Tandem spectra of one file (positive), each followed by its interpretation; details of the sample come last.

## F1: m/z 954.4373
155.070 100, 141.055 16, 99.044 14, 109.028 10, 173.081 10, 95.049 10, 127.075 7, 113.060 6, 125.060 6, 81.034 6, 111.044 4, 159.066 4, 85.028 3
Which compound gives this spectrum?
Low-mass fragments fit 173.081 C8H13O4+, 155.070 C8H11O3+, 141.055 C7H9O3+, 127.075 C7H11O2+, 125.060 C7H9O2+, 113.060 C6H9O2+, 109.028 C6H5O2+, 99.044 C5H7O2+, 95.049 C6H7O+, 81.034 C5H5O+. Formula: undetermined. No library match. Retention 5.2 min.

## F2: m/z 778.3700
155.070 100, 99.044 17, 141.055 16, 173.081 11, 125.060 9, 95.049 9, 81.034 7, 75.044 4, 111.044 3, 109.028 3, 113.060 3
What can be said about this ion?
Tentative composition C32H60NO20+. Retention 5.2 min.
Annotated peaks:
  81.034 = C5H5O+
  95.049 = C6H7O+
  99.044 = C5H7O2+
  125.060 = C7H9O2+
  141.055 = C7H9O3+
  155.070 = C8H11O3+
  173.081 = C8H13O4+

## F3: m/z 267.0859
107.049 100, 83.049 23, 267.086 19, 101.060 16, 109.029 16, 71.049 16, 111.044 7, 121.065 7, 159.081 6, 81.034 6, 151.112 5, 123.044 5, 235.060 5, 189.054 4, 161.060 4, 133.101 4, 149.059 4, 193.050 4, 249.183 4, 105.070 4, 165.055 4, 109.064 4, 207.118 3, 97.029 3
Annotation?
Ion C13H15O6+, likely [M+H]+ of C13H14O6; structure open. Retention 5.3 min.
Annotated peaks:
  71.049 = C4H7O+
  81.034 = C5H5O+
  83.049 = C5H7O+
  101.060 = C5H9O2+
  107.049 = C7H7O+
  109.029 = C6H5O2+
  111.044 = C6H7O2+
  121.065 = C8H9O+
  123.044 = C7H7O2+
  151.112 = C10H15O+
  159.081 = C11H11O+
  161.060 = C10H9O2+
  235.060 = C12H11O5+ (CH4O lost)
  267.086 = precursor
Structure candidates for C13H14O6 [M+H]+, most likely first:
  COC(OCc1ccc(C=O)o1)c1ccc(CO)o1, p=12%
  other, p=88%

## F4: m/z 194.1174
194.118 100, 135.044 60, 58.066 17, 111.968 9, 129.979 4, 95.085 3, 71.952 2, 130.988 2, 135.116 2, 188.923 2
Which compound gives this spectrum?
Tentatively (4-carboxyphenyl)methyl-trimethylazanium, C[N+](C)(C)Cc1ccc(C(=O)O)cc1 (C11H16NO2, [M]+). Retention 5.2 min.
Annotated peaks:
  58.066 = C3H8N+
  95.085 = C7H11+ (C4H5NO2 lost)
  135.044 = C8H7O2+ (C3H9N lost)
  194.118 = precursor
Structure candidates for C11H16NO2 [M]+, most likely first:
  (4-carboxyphenyl)methyl-trimethylazanium, C[N+](C)(C)Cc1ccc(C(=O)O)cc1, p=56%
  (3-carboxyphenyl)methyl-trimethylazanium, C[N+](C)(C)Cc1cccc(C(=O)O)c1, p=6%
  other, p=38%

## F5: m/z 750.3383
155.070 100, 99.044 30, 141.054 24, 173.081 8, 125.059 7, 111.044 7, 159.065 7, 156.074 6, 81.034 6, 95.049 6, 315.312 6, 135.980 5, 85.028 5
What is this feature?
Low-mass fragments fit 159.065 C7H11O4+, 155.070 C8H11O3+, 141.054 C7H9O3+, 125.059 C7H9O2+, 111.044 C6H7O2+, 99.044 C5H7O2+, 95.049 C6H7O+, 85.028 C4H5O2+, 81.034 C5H5O+. Formula: undetermined. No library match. Retention 5.3 min.

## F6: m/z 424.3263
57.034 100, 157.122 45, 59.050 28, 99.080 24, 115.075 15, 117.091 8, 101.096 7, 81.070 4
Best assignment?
Tentatively C=CCOCC(C)OCC(C)OCC(C)OCC(C)OCC(C)OCC(C)O (C21H42O7, [M+NH4]+). Class: Organooxygen compounds. Retention 5.2 min.
Annotated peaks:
  57.034 = C3H5O+
  59.050 = C3H7O+
  81.070 = C6H9+
  99.080 = C6H11O+
  101.096 = C6H13O+
  115.075 = C6H11O2+
  117.091 = C6H13O2+
  157.122 = C9H17O2+
Structure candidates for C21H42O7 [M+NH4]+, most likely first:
  C=CCOCC(C)OCC(C)OCC(C)OCC(C)OCC(C)OCC(C)O, p=61%
  C=CCOC(C)COC(C)COC(C)COC(C)COC(C)COC(C)CO (in silico), p=3%
  other, p=36%

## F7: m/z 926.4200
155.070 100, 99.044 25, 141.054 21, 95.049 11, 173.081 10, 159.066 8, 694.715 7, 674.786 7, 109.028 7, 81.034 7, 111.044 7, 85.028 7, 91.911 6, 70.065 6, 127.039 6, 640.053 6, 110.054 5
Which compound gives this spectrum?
Low-mass fragments fit 155.070 C8H11O3+, 141.054 C7H9O3+, 111.044 C6H7O2+, 109.028 C6H5O2+, 99.044 C5H7O2+, 95.049 C6H7O+, 85.028 C4H5O2+, 81.034 C5H5O+, 70.065 C4H8N+. Formula: undetermined. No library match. Retention 5.3 min.

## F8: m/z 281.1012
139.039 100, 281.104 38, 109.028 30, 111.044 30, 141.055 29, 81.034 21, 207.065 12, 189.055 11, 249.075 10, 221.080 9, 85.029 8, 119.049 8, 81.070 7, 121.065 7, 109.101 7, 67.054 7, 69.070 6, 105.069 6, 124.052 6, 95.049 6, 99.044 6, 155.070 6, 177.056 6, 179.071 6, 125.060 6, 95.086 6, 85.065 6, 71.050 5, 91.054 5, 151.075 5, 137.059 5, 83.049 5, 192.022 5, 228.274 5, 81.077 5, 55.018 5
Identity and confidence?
Tentative composition C14H17O6+. Retention 5.3 min.
Annotated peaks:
  55.018 = C3H3O+
  67.054 = C5H7+
  69.070 = C5H9+
  71.050 = C4H7O+
  81.034 = C5H5O+
  81.070 = C6H9+
  83.049 = C5H7O+
  85.029 = C4H5O2+
  85.065 = C5H9O+
  91.054 = C7H7+
  95.049 = C6H7O+
  95.086 = C7H11+
  99.044 = C5H7O2+
  105.069 = C8H9+
  109.028 = C6H5O2+
  109.101 = C8H13+
  111.044 = C6H7O2+
  119.049 = C8H7O+
  121.065 = C8H9O+
  125.060 = C7H9O2+
  137.059 = C8H9O2+
  139.039 = C7H7O3+
  141.055 = C7H9O3+
  151.075 = C9H11O2+
  155.070 = C8H11O3+
  179.071 = C10H11O3+
  189.055 = C11H9O3+ (C3H8O3 lost)
  207.065 = C11H11O4+ (C3H6O2 lost)
  221.080 = C12H13O4+ (C2H4O2 lost)
  249.075 = C13H13O5+ (CH4O lost)
  281.104 = precursor

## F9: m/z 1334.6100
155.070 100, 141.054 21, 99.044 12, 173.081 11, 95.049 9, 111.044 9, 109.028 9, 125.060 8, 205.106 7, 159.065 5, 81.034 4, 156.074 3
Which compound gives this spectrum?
Low-mass fragments fit 173.081 C8H13O4+, 155.070 C8H11O3+, 125.060 C7H9O2+, 111.044 C6H7O2+, 109.028 C6H5O2+, 99.044 C5H7O2+, 95.049 C6H7O+. Formula: undetermined. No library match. Retention 5.2 min.

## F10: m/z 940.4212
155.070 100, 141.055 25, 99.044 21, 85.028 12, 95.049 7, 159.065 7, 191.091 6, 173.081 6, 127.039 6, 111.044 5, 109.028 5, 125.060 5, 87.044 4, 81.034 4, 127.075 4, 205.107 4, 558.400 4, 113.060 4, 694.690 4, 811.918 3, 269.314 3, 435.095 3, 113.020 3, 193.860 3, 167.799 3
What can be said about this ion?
Low-mass fragments fit 173.081 C8H13O4+, 159.065 C7H11O4+, 155.070 C8H11O3+, 141.055 C7H9O3+, 127.039 C6H7O3+, 111.044 C6H7O2+, 109.028 C6H5O2+, 99.044 C5H7O2+, 95.049 C6H7O+, 85.028 C4H5O2+. Formula: undetermined. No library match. Retention 5.3 min.

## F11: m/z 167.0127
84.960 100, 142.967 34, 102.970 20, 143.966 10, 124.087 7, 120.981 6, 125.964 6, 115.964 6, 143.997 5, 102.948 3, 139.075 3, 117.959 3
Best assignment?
Reads as inorganic or metal-containing ion. Retention 5.2 min.

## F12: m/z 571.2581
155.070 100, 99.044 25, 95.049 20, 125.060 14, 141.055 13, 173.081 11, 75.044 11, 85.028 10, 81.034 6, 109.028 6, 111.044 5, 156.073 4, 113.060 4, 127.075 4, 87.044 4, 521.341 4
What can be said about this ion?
Ion C24H43O15+, likely [M+H]+ of C24H42O15; structure open. Retention 5.3 min.
Annotated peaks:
  75.044 = C3H7O2+
  81.034 = C5H5O+
  85.028 = C4H5O2+
  95.049 = C6H7O+
  99.044 = C5H7O2+
  109.028 = C6H5O2+
  111.044 = C6H7O2+
  113.060 = C6H9O2+
  125.060 = C7H9O2+
  127.075 = C7H11O2+
  141.055 = C7H9O3+
  155.070 = C8H11O3+
  173.081 = C8H13O4+
Structure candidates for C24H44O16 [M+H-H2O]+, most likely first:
  COCC1OC(OC2C(COC)OC(OC3C(COC)OC(O)C(OC)C3O)C(OC)C2O)C(OC)C(O)C1O, p=14%
  COCC1OC(OC2C(COC)OC(OC3C(COC)OC(O)C(O)C3OC)C(O)C2OC)C(O)C(OC)C1O, p=6%
  COC1C(O)OC(CO)C(OC2OC(CO)C(OC3OC(CO)C(O)C(OC)C3OC)C(OC)C2OC)C1OC, p=4%
  other, p=76%

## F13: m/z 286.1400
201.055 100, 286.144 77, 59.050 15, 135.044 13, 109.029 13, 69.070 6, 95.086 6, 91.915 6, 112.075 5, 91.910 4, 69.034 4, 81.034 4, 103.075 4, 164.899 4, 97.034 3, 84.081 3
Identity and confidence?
Low-mass fragments fit 112.075 C6H10NO+, 109.029 C6H5O2+, 95.086 C7H11+, 69.070 C5H9+, 59.050 C3H7O+. Candidate ion formulas, none certain: C12H20N3O5+, score 0.19. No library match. Retention 5.3 min.

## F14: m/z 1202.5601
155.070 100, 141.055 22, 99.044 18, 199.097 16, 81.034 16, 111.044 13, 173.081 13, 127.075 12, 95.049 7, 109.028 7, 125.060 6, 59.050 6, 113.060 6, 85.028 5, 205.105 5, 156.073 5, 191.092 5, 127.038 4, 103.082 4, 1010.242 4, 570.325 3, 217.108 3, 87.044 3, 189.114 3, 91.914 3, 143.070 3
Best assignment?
Low-mass fragments fit 155.070 C8H11O3+, 141.055 C7H9O3+, 127.075 C7H11O2+, 125.060 C7H9O2+, 113.060 C6H9O2+, 111.044 C6H7O2+, 109.028 C6H5O2+, 99.044 C5H7O2+, 95.049 C6H7O+, 85.028 C4H5O2+, 81.034 C5H5O+, 59.050 C3H7O+. Formula: undetermined. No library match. Retention 5.2 min.

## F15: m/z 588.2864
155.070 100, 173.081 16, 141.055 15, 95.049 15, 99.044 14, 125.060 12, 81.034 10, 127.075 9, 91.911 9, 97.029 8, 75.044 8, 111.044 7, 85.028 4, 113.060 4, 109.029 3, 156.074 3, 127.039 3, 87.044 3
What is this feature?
Tentative composition C24H46NO15+. Retention 5.2 min.
Annotated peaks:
  75.044 = C3H7O2+
  81.034 = C5H5O+
  95.049 = C6H7O+
  97.029 = C5H5O2+
  99.044 = C5H7O2+
  111.044 = C6H7O2+
  125.060 = C7H9O2+
  127.075 = C7H11O2+
  141.055 = C7H9O3+
  155.070 = C8H11O3+
  173.081 = C8H13O4+

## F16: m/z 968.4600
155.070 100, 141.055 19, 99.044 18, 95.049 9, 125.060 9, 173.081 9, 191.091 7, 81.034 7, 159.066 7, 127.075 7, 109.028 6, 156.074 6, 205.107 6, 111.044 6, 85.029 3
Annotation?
Low-mass fragments fit 173.081 C8H13O4+, 159.066 C7H11O4+, 155.070 C8H11O3+, 141.055 C7H9O3+, 127.075 C7H11O2+, 125.060 C7H9O2+, 111.044 C6H7O2+, 109.028 C6H5O2+, 99.044 C5H7O2+, 95.049 C6H7O+, 81.034 C5H5O+. Formula: undetermined. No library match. Retention 5.3 min.

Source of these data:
Species: Homo sapiens
Instrument: Q Exactive
This injection: extract: 80% methanol; time: 19:00 h; material: saliva
Study: SEED - Saliva Dataset
